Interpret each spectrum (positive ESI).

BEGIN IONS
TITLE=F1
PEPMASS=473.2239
70.0656 13 C4H8N+
102.0535 10 C4H8NO2+
136.0747 100 C8H10NO+
137.0782 15
165.0523 9
181.0592 11 C8H9N2O3+
182.0814 16
217.0813 16 C8H13N2O5+
229.1525 75 C11H21N2O3+
230.1549 10
245.0750 9 C9H13N2O6+
247.1094 9 C18H15O+
265.1159 22 C13H17N2O4+
293.1125 18 C14H17N2O5+
END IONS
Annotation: Ion C20H33N4O9+, likely [M+H]+ of C20H32N4O9; structure open. Estimated probability 0.73. Observed at 2.3 min.

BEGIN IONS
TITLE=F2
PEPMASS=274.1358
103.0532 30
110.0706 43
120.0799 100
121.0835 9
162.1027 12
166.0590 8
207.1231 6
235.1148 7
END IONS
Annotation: Low-mass fragments fit 120.0799 C8H10N+, 103.0532 C8H7+. Observed at 3.3 min.

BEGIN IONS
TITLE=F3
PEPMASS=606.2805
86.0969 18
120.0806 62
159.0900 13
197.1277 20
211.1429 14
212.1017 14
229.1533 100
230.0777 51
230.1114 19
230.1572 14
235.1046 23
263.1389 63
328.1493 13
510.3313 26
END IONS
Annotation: Low-mass fragments fit 159.0900 C10H11N2+, 120.0806 C8H10N+. Observed at 3.5 min.

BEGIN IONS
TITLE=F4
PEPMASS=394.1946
70.0656 12 C4H8N+
86.0966 23 C5H12N+
104.0530 14
110.0695 14
120.0796 75 C8H10N+
130.0646 33 C9H8N+
159.0904 11 C10H11N2+
175.0858 36 C10H11N2O+
201.1222 12 C9H17N2O3+
235.1044 52
236.1100 11
247.1085 11 C16H13N3+•
263.1381 100 C14H19N2O3+
264.1425 11
END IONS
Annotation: Ion C19H28N3O6+, likely [M+H]+ of C19H27N3O6; structure open. Estimated probability 0.86. Observed at 3.3 min.
Chance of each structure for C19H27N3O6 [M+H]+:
  0.15 Asp-Phe-Leu, CC(C)CC(NC(=O)C(Cc1ccccc1)NC(=O)C(N)CC(=O)O)C(=O)O
  0.08 Asp-Phe-Ile, CCC(C)C(NC(=O)C(Cc1ccccc1)NC(=O)C(N)CC(=O)O)C(=O)O
  0.77 something else

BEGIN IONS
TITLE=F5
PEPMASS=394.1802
70.0653 20 C4H8N+
86.0950 11 C5H12N+
104.0508 12
120.0801 58 C8H10N+
130.0636 13 C9H8N+
156.1022 18
159.0900 19 C10H11N2+
166.0872 10
175.0819 9
181.0931 9
200.1370 8 C9H18N3O2+
201.1217 52 C9H17N2O3+
263.1382 100 C14H19N2O3+
264.1425 11
END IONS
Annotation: Ion C19H28N3O4S+, likely [M+H]+ of C19H27N3O4S; structure open. Estimated probability 0.77. Observed at 3.3 min.
Chance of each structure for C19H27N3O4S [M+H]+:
  0.47 Met-Pro-Phe, CSCCC(N)C(=O)N1CCCC1C(=O)NC(Cc1ccccc1)C(=O)O
  0.04 Met-Phe-Pro, CSCCC(N)C(=O)NC(Cc1ccccc1)C(=O)N1CCCC1C(=O)O
  0.49 something else

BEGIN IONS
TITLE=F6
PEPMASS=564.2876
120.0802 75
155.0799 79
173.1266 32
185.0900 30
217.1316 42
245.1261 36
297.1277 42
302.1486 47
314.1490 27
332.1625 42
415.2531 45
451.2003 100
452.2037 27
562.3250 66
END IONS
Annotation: Low-mass fragments fit 120.0802 C8H10N+. Observed at 3.7 min.

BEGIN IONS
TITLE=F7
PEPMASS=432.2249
86.0967 19 C5H12N+
110.0704 19 C5H8N3+
120.0791 94 C8H10N+
130.0626 26
132.0806 20 C9H10N+
136.0756 26 C8H10NO+
159.0903 100 C10H11N2+
169.0740 16
170.0587 15 C11H8NO+
188.0671 37
201.1240 25 C12H15N3+•
256.1066 17 C14H14N3O2+
273.1324 27 C14H17N4O2+
301.1519 14 C17H21N2O3+
END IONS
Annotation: Tentatively CC(C)CC(NC(=O)C(N)Cc1c[nH]c2ccccc12)C(=O)NC(CC(N)=O)C(=O)O or a related isomer (C21H29N5O5, [M+H]+). Estimated probability 0.51. Observed at 3.5 min.

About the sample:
Source: Mus musculus
Acquired on: impact
This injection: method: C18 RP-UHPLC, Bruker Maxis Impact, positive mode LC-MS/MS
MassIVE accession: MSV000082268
